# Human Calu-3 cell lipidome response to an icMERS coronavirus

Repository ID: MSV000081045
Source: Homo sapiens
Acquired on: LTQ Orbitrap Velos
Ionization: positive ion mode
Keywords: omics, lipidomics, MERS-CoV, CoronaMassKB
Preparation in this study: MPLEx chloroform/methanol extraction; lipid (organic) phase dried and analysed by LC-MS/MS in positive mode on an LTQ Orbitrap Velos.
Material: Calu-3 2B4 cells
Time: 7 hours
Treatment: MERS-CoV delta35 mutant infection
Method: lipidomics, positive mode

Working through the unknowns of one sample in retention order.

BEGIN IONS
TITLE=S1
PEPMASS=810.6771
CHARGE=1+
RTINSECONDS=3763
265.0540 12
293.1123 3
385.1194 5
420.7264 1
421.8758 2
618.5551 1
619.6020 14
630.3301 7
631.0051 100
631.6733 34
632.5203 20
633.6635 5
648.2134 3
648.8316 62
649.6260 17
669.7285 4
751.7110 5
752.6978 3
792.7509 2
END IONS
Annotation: The ion is C48H92NO8+. This scan alone may not settle the call. Much of the strong signal is not assigned to this ion.

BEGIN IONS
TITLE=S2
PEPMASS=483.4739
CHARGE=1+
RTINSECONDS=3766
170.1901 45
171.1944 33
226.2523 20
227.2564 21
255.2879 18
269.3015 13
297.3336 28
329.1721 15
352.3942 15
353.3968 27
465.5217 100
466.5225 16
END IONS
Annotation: Ion formula probably C31H63O3+. This scan alone may not settle the call.

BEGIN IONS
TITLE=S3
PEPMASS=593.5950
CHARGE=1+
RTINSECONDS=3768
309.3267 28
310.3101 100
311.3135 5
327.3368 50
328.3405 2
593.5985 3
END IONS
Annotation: [M+H]+ of C38H76N2O2; probably CCCCCCCCCCCCCCCCCC(=O)NCCNC(=O)CCCCCCCCCCCCCCCCC or a near isomer. Likely class: Fatty Acyls.
Annotated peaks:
309.3267 C20H41N2+
310.3101 C20H40NO+
327.3368 C20H43N2O+
593.5985 C38H77N2O2+ precursor
Ranked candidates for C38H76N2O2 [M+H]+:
CCCCCCCCCCCCCCCCCC(=O)NCCNC(=O)CCCCCCCCCCCCCCCCC 0.75
none of these 0.25

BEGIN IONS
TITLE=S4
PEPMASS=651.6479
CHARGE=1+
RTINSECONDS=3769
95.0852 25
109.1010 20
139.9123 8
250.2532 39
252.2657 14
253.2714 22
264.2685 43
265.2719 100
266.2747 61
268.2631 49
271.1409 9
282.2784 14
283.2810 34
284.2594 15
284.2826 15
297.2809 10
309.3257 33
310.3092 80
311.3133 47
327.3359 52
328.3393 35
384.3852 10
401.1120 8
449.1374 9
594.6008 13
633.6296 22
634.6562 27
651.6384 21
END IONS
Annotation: Likely inorganic or metal-containing ion. This scan alone may not settle the call.

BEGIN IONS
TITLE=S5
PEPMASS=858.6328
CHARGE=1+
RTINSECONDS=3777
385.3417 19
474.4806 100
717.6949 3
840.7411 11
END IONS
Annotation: The ion is C51H89NO7P+. Likely class: Glycerophospholipids. This scan alone may not settle the call.

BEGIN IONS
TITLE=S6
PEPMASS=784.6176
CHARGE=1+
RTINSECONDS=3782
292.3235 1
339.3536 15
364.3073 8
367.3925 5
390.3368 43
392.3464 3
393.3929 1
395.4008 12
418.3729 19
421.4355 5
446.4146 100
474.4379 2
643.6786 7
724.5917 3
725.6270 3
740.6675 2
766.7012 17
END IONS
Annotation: The ion is C45H87NO7P+. This scan alone may not settle the call.

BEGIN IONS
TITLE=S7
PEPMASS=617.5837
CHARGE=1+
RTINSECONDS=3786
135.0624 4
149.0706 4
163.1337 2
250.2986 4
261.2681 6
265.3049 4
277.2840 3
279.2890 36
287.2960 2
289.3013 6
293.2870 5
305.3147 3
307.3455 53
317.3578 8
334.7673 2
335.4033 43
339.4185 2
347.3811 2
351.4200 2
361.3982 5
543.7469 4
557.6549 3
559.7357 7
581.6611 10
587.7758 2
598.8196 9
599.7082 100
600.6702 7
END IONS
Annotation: Ion formula probably C41H77O3+. This scan alone may not settle the call.

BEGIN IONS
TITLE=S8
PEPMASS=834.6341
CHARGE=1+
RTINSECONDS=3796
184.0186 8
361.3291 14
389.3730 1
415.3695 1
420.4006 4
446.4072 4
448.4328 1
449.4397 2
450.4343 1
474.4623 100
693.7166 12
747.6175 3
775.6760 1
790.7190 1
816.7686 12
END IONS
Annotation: Ion formula probably C49H89NO7P+. This scan alone may not settle the call.

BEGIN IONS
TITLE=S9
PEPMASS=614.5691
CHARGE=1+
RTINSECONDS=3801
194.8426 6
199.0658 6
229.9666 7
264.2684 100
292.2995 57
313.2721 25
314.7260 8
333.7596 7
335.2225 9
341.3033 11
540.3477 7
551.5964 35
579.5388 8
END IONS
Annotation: The ion is C37H76NO5+. Likely class: Glycerolipids. This scan alone may not settle the call.
Annotated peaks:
264.2684 C18H34N+
292.2995 C20H38N+
313.2721 C19H37O3+
341.3033 C21H41O3+

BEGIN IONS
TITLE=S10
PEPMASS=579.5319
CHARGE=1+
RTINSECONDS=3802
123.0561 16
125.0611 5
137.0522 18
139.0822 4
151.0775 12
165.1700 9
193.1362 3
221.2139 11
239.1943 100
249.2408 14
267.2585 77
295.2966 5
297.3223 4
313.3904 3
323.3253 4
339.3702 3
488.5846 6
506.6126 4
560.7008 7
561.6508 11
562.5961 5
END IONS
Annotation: The ion is C37H71O4+. This scan alone may not settle the call.

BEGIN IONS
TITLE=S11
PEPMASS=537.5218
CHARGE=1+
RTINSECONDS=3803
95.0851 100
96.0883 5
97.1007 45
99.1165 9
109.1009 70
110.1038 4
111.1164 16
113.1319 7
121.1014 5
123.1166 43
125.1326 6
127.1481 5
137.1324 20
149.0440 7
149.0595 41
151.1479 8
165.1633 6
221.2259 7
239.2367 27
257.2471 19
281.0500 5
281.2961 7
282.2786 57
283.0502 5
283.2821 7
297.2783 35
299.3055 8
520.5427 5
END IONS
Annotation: By mass alone: 165.1633 C12H21+, 151.1479 C11H19+, 137.1324 C10H17+, 125.1326 C9H17+, 123.1166 C9H15+, 113.1319 C8H17+, 111.1164 C8H15+, 109.1009 C8H13+, 99.1165 C7H15+, 97.1007 C7H13+, 95.0851 C7H11+. No formula scored well. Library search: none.

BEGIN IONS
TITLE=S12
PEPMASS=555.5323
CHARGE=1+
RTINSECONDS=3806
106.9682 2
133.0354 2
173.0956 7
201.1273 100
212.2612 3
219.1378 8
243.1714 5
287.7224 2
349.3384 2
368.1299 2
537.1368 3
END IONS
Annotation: Ion formula probably C35H71O4+. This scan alone may not settle the call.

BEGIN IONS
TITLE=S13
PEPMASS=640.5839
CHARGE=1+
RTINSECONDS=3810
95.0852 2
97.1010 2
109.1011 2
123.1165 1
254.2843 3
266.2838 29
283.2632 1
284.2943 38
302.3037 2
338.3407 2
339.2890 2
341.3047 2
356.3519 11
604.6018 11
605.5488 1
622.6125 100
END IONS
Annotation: The ion is C39H78NO5+. Much of the strong signal is not assigned to this ion.

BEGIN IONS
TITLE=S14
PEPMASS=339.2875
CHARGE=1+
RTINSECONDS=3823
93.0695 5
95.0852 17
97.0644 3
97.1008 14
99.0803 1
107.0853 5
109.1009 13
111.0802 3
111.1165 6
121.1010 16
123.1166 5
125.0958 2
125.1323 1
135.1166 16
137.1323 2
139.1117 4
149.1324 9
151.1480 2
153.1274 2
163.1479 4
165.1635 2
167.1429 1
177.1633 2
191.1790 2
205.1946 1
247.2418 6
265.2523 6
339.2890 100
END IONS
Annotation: Ion C21H39O3+, likely [M+H-H2O]+ of C21H40O4; structure open.
Annotated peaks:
93.0695 C7H9+
95.0852 C7H11+
97.0644 C6H9O+
97.1008 C7H13+
99.0803 C6H11O+
107.0853 C8H11+
109.1009 C8H13+
111.0802 C7H11O+
111.1165 C8H15+
121.1010 C9H13+
123.1166 C9H15+
125.0958 C8H13O+
125.1323 C9H17+
135.1166 C10H15+
137.1323 C10H17+
139.1117 C9H15O+
149.1324 C11H17+
151.1480 C11H19+
153.1274 C10H17O+
163.1479 C12H19+
165.1635 C12H21+
167.1429 C11H19O+
177.1633 C13H21+
191.1790 C14H23+
205.1946 C15H25+
247.2418 C18H31+
265.2523 C18H33O+
339.2890 C21H39O3+ precursor

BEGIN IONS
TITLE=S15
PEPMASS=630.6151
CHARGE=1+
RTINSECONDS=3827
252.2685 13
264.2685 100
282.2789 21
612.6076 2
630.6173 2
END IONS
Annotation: A weak lead: Cer 42:2;O2, C42H81NO3, [M+H-H2O]+.
Annotated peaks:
252.2685 C17H34N+
264.2685 C18H34N+
282.2789 C18H36NO+
630.6173 C42H80NO2+ precursor

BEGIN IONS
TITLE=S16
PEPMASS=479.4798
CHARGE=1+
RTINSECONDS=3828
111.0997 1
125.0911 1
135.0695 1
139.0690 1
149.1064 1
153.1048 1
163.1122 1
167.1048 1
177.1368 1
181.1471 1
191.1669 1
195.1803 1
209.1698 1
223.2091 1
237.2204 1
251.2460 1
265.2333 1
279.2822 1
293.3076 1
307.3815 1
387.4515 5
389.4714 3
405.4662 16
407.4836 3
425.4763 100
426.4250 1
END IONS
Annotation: Ion formula probably C32H63O2+. This scan alone may not settle the call. Much of the strong signal is not assigned to this ion.

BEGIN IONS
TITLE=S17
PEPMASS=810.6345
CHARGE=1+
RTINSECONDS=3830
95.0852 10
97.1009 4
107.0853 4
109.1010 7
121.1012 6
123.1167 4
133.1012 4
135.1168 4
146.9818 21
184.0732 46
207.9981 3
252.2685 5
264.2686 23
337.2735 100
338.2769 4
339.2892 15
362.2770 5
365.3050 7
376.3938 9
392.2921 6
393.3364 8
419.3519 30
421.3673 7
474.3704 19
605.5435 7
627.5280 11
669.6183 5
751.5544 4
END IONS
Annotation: Ion formula probably C47H89NO7P+.
Annotated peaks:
95.0852 C7H11+
109.1010 C8H13+
121.1012 C9H13+
135.1168 C10H15+
184.0732 C5H15NO4P+
252.2685 C17H34N+
264.2686 C18H34N+
337.2735 C21H37O3+
339.2892 C21H39O3+
365.3050 C23H41O3+
376.3938 C26H50N+
392.2921 C20H43NO4P+
393.3364 C25H45O3+
419.3519 C27H47O3+
421.3673 C27H49O3+
474.3704 C26H53NO4P+
669.6183 C45H81O3+

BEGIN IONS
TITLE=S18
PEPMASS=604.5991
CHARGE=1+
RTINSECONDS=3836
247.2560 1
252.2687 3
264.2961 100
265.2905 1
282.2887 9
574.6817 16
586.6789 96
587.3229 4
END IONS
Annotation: The ion is C40H78NO2+. This scan alone may not settle the call. Much of the strong signal is not assigned to this ion.

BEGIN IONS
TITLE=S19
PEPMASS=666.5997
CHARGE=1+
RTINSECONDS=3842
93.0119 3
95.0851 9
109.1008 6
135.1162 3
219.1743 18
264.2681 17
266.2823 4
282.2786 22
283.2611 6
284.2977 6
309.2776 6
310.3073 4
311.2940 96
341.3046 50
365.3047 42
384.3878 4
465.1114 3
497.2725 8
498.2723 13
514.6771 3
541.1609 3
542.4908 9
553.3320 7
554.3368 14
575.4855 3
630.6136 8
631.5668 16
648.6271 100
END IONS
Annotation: The ion is C41H80NO5+. Likely class: Glycerolipids.
Annotated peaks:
95.0851 C7H11+
109.1008 C8H13+
219.1743 C15H23O+
264.2681 C18H34N+
282.2786 C18H36NO+
309.2776 C20H37O2+
311.2940 C20H39O2+
341.3046 C21H41O3+
365.3047 C23H41O3+
631.5668 C41H75O4+
